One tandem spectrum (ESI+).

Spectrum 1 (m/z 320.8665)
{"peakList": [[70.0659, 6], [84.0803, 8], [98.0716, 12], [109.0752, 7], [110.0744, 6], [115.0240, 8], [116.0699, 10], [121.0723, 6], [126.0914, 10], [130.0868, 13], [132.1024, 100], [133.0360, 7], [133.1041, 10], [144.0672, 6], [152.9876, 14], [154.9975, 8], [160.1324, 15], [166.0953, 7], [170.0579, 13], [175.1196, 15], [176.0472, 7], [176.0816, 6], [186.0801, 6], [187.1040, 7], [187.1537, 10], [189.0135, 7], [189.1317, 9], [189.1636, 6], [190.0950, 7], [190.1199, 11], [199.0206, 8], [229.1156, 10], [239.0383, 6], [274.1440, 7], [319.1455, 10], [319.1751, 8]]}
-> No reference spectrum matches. No confident formula. Small ions: 98.0716 C4H8N3+. RT 0.2 min.
